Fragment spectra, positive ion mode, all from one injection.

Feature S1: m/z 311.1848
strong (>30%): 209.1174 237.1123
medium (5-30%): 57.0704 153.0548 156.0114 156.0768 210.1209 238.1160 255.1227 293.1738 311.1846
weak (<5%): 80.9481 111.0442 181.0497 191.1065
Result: C17H27O5+; most likely C17H26O5 as [M+H]+. No structure assigned. Confidence 0.82. RT = 3.6 min.
Peak assignments: 57.0704 C4H9+; 111.0442 C6H7O2+; 153.0548 C8H9O3+; 181.0497 C9H9O4+; 209.1174 C12H17O3+; 237.1123 C13H17O4+ (C4H10O lost); 255.1227 C13H19O5+ (C4H8 lost); 293.1738 C17H25O4+ (H2O lost); 311.1846 precursor

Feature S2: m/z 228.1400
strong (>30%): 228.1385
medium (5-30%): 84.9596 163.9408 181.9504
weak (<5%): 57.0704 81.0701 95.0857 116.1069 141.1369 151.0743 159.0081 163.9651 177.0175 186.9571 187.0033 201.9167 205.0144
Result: Small ions: 116.1069 C6H14NO+, 95.0857 C7H11+, 81.0701 C6H9+, 57.0704 C4H9+. RT = 3.6 min

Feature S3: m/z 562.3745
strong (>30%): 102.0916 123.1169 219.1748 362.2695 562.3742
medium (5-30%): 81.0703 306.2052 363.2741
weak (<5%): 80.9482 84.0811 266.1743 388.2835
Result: Tentative composition C32H52NO7+. Confidence 0.61. RT = 3.7 min.
Peak assignments: 81.0703 C6H9+; 102.0916 C5H12NO+; 123.1169 C9H15+; 219.1748 C15H23O+; 266.1743 C15H24NO3+; 306.2052 C18H28NO3+; 362.2695 C22H36NO3+; 388.2835 C24H38NO3+; 562.3742 precursor
Structure candidates for C32H51NO7 [M+H]+, most likely first: CC(C)(C)c1cc(CCC(=O)OCCN2C(C)(C)CC(OC(=O)CCC(=O)O)CC2(C)C)cc(C(C)(C)C)c1O (in silico) 0.19; not listed 0.81

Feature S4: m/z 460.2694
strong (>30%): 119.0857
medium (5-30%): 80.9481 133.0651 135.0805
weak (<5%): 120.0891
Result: Formula candidates: C26H38NO6+ 0.63. If C26H38NO6+: fragment formulas: 135.0805 C9H11O+, 133.0651 C9H9O+, 119.0857 C9H11+. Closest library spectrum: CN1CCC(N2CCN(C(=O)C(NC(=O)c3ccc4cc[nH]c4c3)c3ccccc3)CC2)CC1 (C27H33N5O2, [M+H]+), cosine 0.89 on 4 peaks; too weak to name it. RT = 3.7 min

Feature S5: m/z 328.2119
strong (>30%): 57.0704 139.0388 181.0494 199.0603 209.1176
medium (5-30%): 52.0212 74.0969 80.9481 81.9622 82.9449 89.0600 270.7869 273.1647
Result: C17H30NO5+; most likely C17H26O5 as [M+NH4]+. No structure assigned. Confidence 0.82. RT = 3.6 min.
Peak assignments: 57.0704 C4H9+; 139.0388 C7H7O3+; 199.0603 C9H11O5+; 209.1176 C12H17O3+

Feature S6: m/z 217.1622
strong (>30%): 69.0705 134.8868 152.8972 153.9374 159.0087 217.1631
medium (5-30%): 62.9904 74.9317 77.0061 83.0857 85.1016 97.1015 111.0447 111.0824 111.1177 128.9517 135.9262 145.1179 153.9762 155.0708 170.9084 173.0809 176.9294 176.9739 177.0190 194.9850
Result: Ion formula C12H25OS+; adduct and structure open. This scan alone may not settle the call. RT = 3.7 min

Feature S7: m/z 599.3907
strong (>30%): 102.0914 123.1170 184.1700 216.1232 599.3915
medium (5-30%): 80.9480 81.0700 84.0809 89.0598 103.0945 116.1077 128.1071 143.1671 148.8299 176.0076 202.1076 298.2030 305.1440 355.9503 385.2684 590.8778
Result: Small ions: 128.1071 C7H14NO+, 123.1170 C9H15+, 116.1077 C6H14NO+, 102.0914 C5H12NO+, 89.0598 C4H9O2+, 84.0809 C5H10N+, 81.0700 C6H9+. Often a marker: 84.0809 (lysine or pipecolate immonium); isomers are possible. Formula candidates: C31H55N2O9+ 0.35. RT = 3.6 min

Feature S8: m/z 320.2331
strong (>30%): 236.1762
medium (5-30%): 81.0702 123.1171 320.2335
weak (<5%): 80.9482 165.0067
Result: Formula candidates: C18H30N3O2+ 0.72. If right, neutral C18H29N3O2, [M+H]+. If C18H30N3O2+: fragments: 236.1762 C13H22N3O+, 123.1171 C9H15+, 81.0702 C6H9+. RT = 3.8 min

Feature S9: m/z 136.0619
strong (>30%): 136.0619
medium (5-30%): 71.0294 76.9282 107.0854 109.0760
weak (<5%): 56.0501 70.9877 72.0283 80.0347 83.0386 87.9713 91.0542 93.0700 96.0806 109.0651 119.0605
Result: Tentative composition C5H6N5+. This scan alone may not settle the call. RT = 3.7 min

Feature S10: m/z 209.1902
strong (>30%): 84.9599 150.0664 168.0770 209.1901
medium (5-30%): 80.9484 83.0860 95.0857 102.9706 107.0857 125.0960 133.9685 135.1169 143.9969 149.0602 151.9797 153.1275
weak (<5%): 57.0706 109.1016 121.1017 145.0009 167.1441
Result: Ion formula C14H25O+; adduct and structure open. This scan alone may not settle the call. Much of the strong signal is not assigned to this ion. RT = 3.7 min

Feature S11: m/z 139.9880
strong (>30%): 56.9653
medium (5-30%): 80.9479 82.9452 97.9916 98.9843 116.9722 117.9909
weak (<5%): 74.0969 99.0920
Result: Reads as inorganic or metal-containing ion. Confidence 0.80. RT = 3.8 min

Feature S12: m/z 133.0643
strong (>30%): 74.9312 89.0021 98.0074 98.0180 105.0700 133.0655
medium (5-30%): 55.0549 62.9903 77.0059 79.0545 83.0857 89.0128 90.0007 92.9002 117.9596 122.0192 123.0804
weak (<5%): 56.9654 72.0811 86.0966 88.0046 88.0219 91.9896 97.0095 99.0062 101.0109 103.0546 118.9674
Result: Tentative composition C9H9O+. This scan alone may not settle the call. RT = 3.8 min

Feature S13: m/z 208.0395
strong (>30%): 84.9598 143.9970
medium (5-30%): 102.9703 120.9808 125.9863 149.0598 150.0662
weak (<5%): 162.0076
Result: Reads as calcium adduct ion (CaC7H10N3O2+). Confidence 0.80. RT = 3.8 min

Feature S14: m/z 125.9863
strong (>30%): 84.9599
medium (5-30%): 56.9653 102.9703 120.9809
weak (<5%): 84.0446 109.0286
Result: Reads as calcium adduct ion (CaC3H4NO2+). Confidence 0.65. RT = 3.8 min

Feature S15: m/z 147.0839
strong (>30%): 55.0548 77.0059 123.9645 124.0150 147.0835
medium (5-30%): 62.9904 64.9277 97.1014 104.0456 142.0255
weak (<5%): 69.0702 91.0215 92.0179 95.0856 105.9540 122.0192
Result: C7H15OS+; most likely C7H14OS as [M+H]+. No structure assigned. Much of the strong signal is not assigned to this ion. RT = 3.6 min

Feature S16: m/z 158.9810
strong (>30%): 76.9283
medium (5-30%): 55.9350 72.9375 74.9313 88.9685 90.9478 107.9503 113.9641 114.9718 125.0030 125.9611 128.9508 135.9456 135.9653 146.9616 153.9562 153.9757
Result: Reads as inorganic or metal-containing ion. Confidence 0.80. RT = 3.8 min

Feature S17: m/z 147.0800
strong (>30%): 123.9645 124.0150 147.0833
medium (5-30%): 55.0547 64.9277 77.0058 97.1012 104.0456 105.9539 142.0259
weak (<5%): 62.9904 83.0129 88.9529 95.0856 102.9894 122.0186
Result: Small ions: 97.1012 C7H13+, 55.0547 C4H7+. RT = 3.8 min

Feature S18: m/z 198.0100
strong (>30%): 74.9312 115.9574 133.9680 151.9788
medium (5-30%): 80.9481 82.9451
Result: Reads as inorganic or metal-containing ion. Confidence 0.80. RT = 3.8 min

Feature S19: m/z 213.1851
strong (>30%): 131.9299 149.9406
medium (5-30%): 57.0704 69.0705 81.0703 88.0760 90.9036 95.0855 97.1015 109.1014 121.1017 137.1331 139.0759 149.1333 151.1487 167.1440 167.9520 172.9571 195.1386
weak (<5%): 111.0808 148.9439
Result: C13H25O2+; most likely C13H24O2 as [M+H]+. No structure assigned. Much of the strong signal is not assigned to this ion. RT = 3.7 min

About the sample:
Source given for the study: environmental samples
Mass spectrometer: Q Exactive
Preparation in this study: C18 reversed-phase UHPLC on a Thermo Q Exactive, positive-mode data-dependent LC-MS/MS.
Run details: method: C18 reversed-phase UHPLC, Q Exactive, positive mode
Data set: EMP 500 Metabolomics
